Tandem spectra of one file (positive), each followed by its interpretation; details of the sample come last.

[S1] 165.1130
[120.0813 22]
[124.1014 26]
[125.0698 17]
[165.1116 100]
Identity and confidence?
Best ion formula, uncertain: C8H13N4+. A better scan would help confirm this. Retention 556 s.

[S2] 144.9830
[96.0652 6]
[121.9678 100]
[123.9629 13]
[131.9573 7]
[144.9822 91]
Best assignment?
Best ion formula, uncertain: C5H2N2NaS+. A better scan would help confirm this. Some main peaks are unassigned, so the spectrum may be mixed. Retention 578 s.

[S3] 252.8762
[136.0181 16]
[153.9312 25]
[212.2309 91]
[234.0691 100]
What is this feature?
Best ion formula, uncertain: C7H3BrNaS2+. Some main peaks are unassigned, so the spectrum may be mixed. Retention 554 s.

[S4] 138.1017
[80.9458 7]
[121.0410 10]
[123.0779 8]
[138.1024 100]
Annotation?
Composition C7H12N3+; not identified further. A better scan would help confirm this. Retention 569 s.

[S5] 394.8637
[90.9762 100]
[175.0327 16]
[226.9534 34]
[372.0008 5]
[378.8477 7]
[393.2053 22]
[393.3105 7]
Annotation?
Likely salt cluster ion: C3H7O8Cl2Na5K+. A better scan would help confirm this. Retention 561 s.

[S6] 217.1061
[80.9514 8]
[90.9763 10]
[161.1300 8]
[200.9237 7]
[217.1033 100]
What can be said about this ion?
Reads as inorganic or metal-containing ion. A better scan would help confirm this. Retention 567 s.

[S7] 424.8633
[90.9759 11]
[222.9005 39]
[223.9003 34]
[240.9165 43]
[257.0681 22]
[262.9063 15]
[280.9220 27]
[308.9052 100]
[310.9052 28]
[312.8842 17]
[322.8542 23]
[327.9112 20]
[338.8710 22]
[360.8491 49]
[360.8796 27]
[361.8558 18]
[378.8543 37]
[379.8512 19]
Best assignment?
Losses from the precursor: CH2O2 to 378.8543, CH2O2 + H2O to 360.8491. No formula scored well. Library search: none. Retention 546 s.

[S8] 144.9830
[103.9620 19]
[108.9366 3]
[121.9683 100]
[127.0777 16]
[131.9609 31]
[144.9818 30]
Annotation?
Likely chromium adduct ion: CrC2H7NO3+. Retention 541 s.

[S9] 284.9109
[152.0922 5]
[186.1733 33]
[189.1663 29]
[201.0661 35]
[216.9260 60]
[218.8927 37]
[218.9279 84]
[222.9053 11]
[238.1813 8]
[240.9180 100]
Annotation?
Reads as inorganic or metal-containing ion. A better scan would help confirm this. Retention 574 s.

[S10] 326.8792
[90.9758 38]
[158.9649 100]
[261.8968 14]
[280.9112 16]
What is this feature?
Reads as inorganic or metal-containing ion. A better scan would help confirm this. Retention 550 s.

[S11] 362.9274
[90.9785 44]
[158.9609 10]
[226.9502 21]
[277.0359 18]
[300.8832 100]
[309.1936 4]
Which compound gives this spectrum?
Reads as inorganic or metal-containing ion. Retention 540 s.

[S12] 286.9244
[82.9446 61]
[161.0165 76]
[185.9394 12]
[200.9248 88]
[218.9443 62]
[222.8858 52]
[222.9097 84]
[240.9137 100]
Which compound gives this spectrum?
Reads as inorganic or metal-containing ion. A better scan would help confirm this. Retention 558 s.

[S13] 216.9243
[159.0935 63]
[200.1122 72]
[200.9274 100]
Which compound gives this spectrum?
Likely salt cluster ion: C2H2O4ClNa4+. A better scan would help confirm this. Retention 556 s.

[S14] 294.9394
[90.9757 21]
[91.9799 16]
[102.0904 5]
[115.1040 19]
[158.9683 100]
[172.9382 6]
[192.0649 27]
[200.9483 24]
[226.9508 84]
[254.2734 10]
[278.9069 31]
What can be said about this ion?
Likely salt cluster ion: C4H4O8Na5+. A better scan would help confirm this. Retention 555 s.

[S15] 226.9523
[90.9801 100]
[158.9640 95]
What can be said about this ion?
Likely salt cluster ion: C3HO4F3Na3+. Retention 570 s.

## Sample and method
Source: Homo sapiens
Mass spectrometer: maXis
Study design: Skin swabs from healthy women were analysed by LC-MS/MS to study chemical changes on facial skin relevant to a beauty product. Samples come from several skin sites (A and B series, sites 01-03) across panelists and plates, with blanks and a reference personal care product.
Method: C18 reverse phase, ESI positive, maXis
Extract: ethanol-water 1:1
Material: facial skin swab
Clinical group: healthy
Project: Shiseido skin samples
